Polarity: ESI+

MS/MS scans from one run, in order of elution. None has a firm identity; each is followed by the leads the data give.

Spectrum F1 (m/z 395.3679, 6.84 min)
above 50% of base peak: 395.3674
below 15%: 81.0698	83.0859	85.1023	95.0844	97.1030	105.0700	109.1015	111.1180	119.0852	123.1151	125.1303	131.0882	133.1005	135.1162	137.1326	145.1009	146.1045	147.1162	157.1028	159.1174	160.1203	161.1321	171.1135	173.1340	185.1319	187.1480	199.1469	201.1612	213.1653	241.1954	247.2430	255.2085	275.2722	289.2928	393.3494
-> Ion formula probably C29H47+. Class: Steroids and steroid derivatives. Confidence 0.88.
Ranked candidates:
- Ikshusterol, CCC(CCC(C)C1CCC2C3C(O)C=C4CC(O)CCC4(C)C3CCC12C)C(C)C as [M+H-2H2O]+ 0.19
- Stigmast-4-ene-3,6-diol, CCC(CCC(C)C1CCC2C3CC(O)C4=CC(O)CCC4(C)C3CCC12C)C(C)C as [M+H-2H2O]+ 0.04
- CCC(CCC(C)C1CCC2C3C=CC4=CC=CCC4(C)C3CCC12C)C(C)C as [M+H]+ 0.04
- other 0.73
Fragment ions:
- 395.3674: C29H47+ (precursor)
- 275.2722: C20H35+ (loss of C9H12)
- 241.1954: C18H25+ (loss of C11H22)
- 199.1469: C15H19+ (loss of C14H28)
- 187.1480: C14H19+
- 185.1319: C14H17+
- 161.1321: C12H17+
- 159.1174: C12H15+
- 147.1162: C11H15+
- 145.1009: C11H13+
- 137.1326: C10H17+
- 135.1162: C10H15+
- 133.1005: C10H13+
- 119.0852: C9H11+
- 109.1015: C8H13+
- 105.0700: C8H9+
- 95.0844: C7H11+
- 83.0859: C6H11+
- 81.0698: C6H9+

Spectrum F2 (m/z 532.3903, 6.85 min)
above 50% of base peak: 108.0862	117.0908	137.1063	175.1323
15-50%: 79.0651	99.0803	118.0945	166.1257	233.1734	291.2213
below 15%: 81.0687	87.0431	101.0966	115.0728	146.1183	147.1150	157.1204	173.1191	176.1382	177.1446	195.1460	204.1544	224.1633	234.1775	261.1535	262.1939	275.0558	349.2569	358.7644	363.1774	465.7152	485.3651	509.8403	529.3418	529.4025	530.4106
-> Small ions: 137.1063 C8H13N2+, 117.0908 C6H13O2+, 101.0966 C6H13O+, 99.0803 C6H11O+.

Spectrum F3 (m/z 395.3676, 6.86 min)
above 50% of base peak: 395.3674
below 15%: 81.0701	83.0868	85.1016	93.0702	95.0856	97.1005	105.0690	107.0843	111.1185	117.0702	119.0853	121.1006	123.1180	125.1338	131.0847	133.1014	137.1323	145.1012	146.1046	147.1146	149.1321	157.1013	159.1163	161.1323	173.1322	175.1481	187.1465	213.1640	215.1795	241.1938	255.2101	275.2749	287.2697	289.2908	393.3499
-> Ion formula probably C29H47+. Class: Steroids and steroid derivatives. Confidence 0.88.
Ranked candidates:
- Ikshusterol, CCC(CCC(C)C1CCC2C3C(O)C=C4CC(O)CCC4(C)C3CCC12C)C(C)C as [M+H-2H2O]+ 0.19
- Stigmast-4-ene-3,6-diol, CCC(CCC(C)C1CCC2C3CC(O)C4=CC(O)CCC4(C)C3CCC12C)C(C)C as [M+H-2H2O]+ 0.04
- CCC(CCC(C)C1CCC2C3C=CC4=CC=CCC4(C)C3CCC12C)C(C)C as [M+H]+ 0.04
- other 0.73
Fragment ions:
- 395.3674: C29H47+ (precursor)
- 255.2101: C19H27+ (loss of C10H20)
- 241.1938: C18H25+ (loss of C11H22)
- 215.1795: C16H23+ (loss of C13H24)
- 213.1640: C16H21+ (loss of C13H26)
- 175.1481: C13H19+
- 173.1322: C13H17+
- 161.1323: C12H17+
- 159.1163: C12H15+
- 157.1013: C12H13+
- 149.1321: C11H17+
- 145.1012: C11H13+
- 137.1323: C10H17+
- 133.1014: C10H13+
- 131.0847: C10H11+
- 121.1006: C9H13+
- 119.0853: C9H11+
- 117.0702: C9H9+
- 105.0690: C8H9+
- 97.1005: C7H13+
- 95.0856: C7H11+
- 93.0702: C7H9+
- 85.1016: C6H13+
- 81.0701: C6H9+

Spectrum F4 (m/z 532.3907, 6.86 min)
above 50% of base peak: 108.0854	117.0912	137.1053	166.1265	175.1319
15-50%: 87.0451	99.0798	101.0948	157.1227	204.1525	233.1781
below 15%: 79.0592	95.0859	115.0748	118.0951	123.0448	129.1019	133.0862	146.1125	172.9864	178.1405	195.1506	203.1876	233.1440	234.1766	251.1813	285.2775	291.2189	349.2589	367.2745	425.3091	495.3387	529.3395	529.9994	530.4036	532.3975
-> Small ions: 157.1227 C9H17O2+, 133.0862 C6H13O3+, 129.1019 C6H13N2O+, 117.0912 C6H13O2+, 95.0859 C7H11+.

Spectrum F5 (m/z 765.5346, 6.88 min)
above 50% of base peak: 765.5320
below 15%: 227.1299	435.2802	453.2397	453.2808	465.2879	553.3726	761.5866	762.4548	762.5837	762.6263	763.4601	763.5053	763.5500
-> Ion formula probably C38H78NaO13+. Another ion of the same compound would help confirm this.

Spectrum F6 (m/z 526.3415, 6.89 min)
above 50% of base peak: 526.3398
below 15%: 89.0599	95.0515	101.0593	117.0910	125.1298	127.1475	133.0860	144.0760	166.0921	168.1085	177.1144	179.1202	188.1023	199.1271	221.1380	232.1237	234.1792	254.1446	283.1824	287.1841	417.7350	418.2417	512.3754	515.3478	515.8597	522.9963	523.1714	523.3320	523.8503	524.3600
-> Small ions: 144.0760 C5H10N3O2+, 133.0860 C6H13O3+, 127.1475 C9H19+, 117.0910 C6H13O2+, 89.0599 C4H9O2+.

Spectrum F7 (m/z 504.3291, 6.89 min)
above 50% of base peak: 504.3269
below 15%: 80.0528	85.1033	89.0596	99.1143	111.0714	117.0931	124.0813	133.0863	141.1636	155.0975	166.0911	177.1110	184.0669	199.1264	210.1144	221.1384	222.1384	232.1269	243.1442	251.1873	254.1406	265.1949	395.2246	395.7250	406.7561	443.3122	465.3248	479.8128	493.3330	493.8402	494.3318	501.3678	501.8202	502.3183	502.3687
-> Small ions: 141.1636 C10H21+, 133.0863 C6H13O3+, 89.0596 C4H9O2+.

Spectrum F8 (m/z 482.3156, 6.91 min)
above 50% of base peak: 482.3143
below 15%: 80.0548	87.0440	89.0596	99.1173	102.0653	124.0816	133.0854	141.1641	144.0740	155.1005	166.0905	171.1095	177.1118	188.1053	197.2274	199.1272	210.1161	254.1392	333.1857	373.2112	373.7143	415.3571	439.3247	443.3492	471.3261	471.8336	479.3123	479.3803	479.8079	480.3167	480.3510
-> Small ions: 141.1641 C10H21+, 102.0653 C3H8N3O+, 99.1173 C7H15+, 89.0596 C4H9O2+, 87.0440 C4H7O2+.

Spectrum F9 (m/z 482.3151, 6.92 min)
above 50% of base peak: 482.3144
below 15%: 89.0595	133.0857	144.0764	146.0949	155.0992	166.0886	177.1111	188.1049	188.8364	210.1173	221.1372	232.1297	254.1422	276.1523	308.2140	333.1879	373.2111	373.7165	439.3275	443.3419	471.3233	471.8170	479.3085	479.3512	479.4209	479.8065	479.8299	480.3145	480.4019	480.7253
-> Small ions: 144.0764 C5H10N3O2+, 133.0857 C6H13O3+, 89.0595 C4H9O2+.

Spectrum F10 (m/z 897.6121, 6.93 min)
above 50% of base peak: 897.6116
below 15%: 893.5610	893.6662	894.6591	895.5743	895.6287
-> Ion formula probably C44H90NaO16+. Another ion of the same compound would help confirm this.

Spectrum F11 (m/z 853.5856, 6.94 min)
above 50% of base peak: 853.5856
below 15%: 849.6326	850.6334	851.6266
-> Ion formula probably C42H86NaO15+. Another ion of the same compound would help confirm this.

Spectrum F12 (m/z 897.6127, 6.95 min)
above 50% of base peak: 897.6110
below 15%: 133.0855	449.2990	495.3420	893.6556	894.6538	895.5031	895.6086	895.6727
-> Ion formula probably C44H90NaO16+. Another ion of the same compound would help confirm this.

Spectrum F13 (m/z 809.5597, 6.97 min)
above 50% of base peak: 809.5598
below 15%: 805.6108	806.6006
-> Ion formula probably C40H82NaO14+. Another ion of the same compound would help confirm this.

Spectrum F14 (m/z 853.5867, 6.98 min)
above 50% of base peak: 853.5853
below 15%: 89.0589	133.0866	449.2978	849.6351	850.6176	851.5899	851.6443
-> Ion formula probably C42H86NaO15+. Another ion of the same compound would help confirm this.

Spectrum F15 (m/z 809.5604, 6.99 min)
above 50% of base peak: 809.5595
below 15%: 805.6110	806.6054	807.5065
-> Ion formula probably C40H82NaO14+. Another ion of the same compound would help confirm this.

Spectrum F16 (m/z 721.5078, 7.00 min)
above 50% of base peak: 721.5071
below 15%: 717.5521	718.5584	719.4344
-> Composition C36H74NaO12+; not identified further. Another ion of the same compound would help confirm this.
